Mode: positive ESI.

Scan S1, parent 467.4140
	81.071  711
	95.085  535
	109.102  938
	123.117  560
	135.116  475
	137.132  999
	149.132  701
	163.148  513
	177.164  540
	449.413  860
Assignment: By mass alone: 109.102 C8H13+, 81.071 C6H9+. Elutes at 17.2 min.

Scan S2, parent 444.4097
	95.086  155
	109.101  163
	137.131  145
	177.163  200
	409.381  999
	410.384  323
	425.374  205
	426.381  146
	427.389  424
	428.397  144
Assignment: Not annotated. Elutes at 16.6 min.

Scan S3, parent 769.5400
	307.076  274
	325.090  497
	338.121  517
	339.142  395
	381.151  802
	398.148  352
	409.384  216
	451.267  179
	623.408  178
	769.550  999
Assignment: Not annotated. Elutes at 16.7 min.

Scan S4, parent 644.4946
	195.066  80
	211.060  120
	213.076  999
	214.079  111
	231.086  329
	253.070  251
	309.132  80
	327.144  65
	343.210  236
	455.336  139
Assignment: Candidate ion formulas, none certain: C36H71NO6P+ (score 0.10, explains 94%). Elutes at 17.1 min.

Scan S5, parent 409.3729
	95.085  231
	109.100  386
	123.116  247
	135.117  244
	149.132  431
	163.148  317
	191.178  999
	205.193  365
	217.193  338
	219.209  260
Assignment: By mass alone: 135.117 C10H15+. Elutes at 16.6 min.

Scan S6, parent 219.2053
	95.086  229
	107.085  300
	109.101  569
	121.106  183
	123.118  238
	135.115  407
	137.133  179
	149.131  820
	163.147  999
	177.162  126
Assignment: Not annotated. Elutes at 16.9 min.

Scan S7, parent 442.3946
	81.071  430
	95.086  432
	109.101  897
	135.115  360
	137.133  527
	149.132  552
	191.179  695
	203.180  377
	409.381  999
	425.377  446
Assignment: By mass alone: 95.086 C7H11+, 81.071 C6H9+. Elutes at 17.2 min.

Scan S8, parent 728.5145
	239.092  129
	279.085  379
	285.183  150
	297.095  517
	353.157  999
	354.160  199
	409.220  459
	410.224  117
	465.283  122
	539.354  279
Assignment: Candidate ion formulas, none certain: C40H75NO8P+ (score 0.08, explains 100%). Elutes at 16.6 min.

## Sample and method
Source given for the study: eudicotyledons
MS platform: Maxis II q-TOF
Preparation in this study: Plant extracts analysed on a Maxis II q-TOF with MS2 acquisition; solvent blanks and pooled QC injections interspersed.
Material: stem
Data set: Various plant parts
Tags: Euphorbia, LC-MS
